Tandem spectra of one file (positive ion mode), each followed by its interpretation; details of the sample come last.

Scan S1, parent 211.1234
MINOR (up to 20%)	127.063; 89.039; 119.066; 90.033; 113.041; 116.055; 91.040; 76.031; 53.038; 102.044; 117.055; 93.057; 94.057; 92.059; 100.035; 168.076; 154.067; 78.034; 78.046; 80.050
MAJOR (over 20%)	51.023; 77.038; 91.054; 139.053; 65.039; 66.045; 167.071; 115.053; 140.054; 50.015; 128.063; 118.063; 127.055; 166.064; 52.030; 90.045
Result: C14H15N2+; most likely C14H14N2 as [M+H]+. No structure assigned. Estimated probability 0.88. Observed at 110 s.
Candidates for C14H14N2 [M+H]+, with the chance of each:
- 0.07 N,N-diphenylaziridin-1-amine, c1ccc(N(c2ccccc2)N2CC2)cc1
- 0.05 2-ethenyl-1,1-diphenylhydrazine, C=CNN(c1ccccc1)c1ccccc1
- 0.88 not listed
Peaks:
- 51.023 C4H3+ (loss of C10H12N2)
- 53.038 C4H5+ (loss of C10H10N2)
- 65.039 C5H5+ (loss of C9H10N2)
- 77.038 C6H5+ (loss of C8H10N2)
- 78.034 C5H4N+ (loss of C9H11N)
- 80.050 C5H6N+ (loss of C9H9N)
- 89.039 C7H5+ (loss of C7H10N2)
- 90.033 C6H4N+ (loss of C8H11N)
- 91.054 C7H7+ (loss of C7H8N2)
- 115.053 C9H7+ (loss of C5H8N2)
- 118.063 C8H8N+ (loss of C6H7N)
- 127.055 C10H7+ (loss of C4H8N2)
- 139.053 C11H7+ (loss of C3H8N2)
- 166.064 C12H8N+ (loss of C2H7N)

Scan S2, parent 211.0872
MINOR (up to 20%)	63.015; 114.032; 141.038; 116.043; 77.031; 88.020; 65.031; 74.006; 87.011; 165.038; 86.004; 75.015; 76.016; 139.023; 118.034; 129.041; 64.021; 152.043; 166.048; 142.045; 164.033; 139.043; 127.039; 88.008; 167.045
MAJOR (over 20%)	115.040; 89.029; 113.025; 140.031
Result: C13H11N2O+; most likely C13H10N2O as [M+H]+. No structure assigned. A better scan would help confirm this. Estimated probability 0.79. Observed at 115 s.

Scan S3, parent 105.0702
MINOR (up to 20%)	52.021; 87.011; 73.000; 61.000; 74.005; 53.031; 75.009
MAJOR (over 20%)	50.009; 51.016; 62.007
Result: The ion is C8H9+. Some main peaks are unassigned, so the spectrum may be mixed. Observed at 116 s.

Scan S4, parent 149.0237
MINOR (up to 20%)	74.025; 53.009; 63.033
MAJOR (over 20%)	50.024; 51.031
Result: Tentative composition C8H5O3+. Some main peaks are unassigned, so the spectrum may be mixed. Observed at 121 s.

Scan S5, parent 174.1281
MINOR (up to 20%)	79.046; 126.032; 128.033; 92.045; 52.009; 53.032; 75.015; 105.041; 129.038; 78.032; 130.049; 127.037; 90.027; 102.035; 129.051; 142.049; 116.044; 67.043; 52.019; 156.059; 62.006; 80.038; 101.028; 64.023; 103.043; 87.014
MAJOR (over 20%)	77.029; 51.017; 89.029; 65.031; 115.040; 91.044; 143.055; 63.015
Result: Tentative composition C12H16N+. Some main peaks are unassigned, so the spectrum may be mixed. Observed at 127 s.

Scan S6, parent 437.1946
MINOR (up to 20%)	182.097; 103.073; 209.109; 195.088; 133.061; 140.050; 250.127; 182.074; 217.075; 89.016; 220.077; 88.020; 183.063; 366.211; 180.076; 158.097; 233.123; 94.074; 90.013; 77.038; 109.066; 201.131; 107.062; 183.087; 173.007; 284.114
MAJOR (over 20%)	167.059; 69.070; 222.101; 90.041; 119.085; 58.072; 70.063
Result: By mass alone: 109.066 C7H9O+, 70.063 C4H8N+, 69.070 C5H9+. Observed at 131 s.

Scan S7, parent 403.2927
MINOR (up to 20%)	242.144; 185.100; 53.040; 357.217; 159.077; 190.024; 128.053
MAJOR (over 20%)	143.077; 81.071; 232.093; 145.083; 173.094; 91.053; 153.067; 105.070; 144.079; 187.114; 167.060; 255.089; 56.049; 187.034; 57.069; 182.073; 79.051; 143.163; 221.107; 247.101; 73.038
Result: By mass alone: 105.070 C8H9+, 81.071 C6H9+, 73.038 C2H5N2O+, 57.069 C4H9+, 56.049 C3H6N+, 53.040 C4H5+. Observed at 132 s.

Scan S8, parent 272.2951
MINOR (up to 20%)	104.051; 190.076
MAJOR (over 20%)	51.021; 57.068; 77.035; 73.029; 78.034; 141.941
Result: Tentative composition C17H38NO+. A better scan would help confirm this. Some main peaks are unassigned, so the spectrum may be mixed. Observed at 137 s.

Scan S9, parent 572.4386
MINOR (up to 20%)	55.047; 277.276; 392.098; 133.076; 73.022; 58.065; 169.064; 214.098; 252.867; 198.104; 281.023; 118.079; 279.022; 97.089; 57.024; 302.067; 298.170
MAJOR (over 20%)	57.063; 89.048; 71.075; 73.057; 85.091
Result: The ion is C28H62NO10+. A better scan would help confirm this. Some main peaks are unassigned, so the spectrum may be mixed. Observed at 138 s.

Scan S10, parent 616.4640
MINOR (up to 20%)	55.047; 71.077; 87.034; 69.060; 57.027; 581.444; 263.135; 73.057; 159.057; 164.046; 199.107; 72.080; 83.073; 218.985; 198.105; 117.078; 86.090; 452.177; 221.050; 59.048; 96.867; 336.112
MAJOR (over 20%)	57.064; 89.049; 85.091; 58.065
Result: Tentative composition C30H66NO11+. A better scan would help confirm this. Some main peaks are unassigned, so the spectrum may be mixed. Observed at 138 s.

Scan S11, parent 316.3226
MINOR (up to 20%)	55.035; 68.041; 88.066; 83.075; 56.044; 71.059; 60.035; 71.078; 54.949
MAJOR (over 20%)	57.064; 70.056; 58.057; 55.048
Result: Tentative composition C19H42NO2+. A better scan would help confirm this. Some main peaks are unassigned, so the spectrum may be mixed. Observed at 138 s.

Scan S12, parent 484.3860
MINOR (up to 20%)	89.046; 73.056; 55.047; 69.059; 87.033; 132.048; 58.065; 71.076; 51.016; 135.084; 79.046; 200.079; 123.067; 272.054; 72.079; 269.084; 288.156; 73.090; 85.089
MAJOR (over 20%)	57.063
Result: Tentative composition C24H54NO8+. A better scan would help confirm this. Some main peaks are unassigned, so the spectrum may be mixed. Observed at 139 s.

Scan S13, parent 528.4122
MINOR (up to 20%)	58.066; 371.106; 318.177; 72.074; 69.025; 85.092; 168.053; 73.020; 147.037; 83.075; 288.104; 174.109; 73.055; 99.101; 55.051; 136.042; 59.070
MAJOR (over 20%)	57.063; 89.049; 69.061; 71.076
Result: Tentative composition C26H58NO9+. A better scan would help confirm this. Some main peaks are unassigned, so the spectrum may be mixed. Observed at 139 s.

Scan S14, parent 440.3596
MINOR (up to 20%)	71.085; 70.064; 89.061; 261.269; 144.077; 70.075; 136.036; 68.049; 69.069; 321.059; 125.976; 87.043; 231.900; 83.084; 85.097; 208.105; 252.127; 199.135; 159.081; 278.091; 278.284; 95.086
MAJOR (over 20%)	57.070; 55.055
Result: C22H50NO7+; most likely C22H46O7 as [M+NH4]+. No structure assigned. Likely class: Organooxygen compounds. Estimated probability 0.80. Observed at 140 s.
Candidates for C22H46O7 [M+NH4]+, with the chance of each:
- 0.50 CCCCCCCCCCOCCOCCOCCOCCOCCOCCO
- 0.50 not listed
Peaks:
- 55.055 C4H7+
- 57.070 C4H9+
- 69.069 C5H9+
- 71.085 C5H11+
- 89.061 C4H9O2+

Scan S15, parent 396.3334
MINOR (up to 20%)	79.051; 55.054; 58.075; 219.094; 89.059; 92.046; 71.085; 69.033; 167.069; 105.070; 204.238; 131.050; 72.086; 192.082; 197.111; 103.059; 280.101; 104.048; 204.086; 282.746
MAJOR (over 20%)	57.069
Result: C20H46NO6+; most likely C20H42O6 as [M+NH4]+. No structure assigned. Estimated probability 0.72. Observed at 141 s.
Candidates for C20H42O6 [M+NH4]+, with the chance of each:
- 0.10 2-[2-[2-[2-(2-decoxyethoxy)ethoxy]ethoxy]ethoxy]ethanol, CCCCCCCCCCOCCOCCOCCOCCOCCO
- 0.90 not listed
Peaks:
- 55.054 C4H7+
- 57.069 C4H9+
- 69.033 C4H5O+
- 71.085 C5H11+
- 89.059 C4H9O2+
- 105.070 C8H9+

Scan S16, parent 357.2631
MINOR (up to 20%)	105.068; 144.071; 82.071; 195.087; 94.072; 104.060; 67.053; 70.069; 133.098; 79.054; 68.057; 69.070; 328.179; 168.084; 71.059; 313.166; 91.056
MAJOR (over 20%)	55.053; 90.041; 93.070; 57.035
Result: Tentative composition C20H37O5+. Some main peaks are unassigned, so the spectrum may be mixed. Observed at 142 s.

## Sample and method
Sample origin: Antarctic bacteria
Acquired on: Agilent QTOF
Medium: IMA
Title: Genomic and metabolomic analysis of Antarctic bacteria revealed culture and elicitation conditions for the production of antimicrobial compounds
Keywords: Metabolome, Antarctic, Bacteria
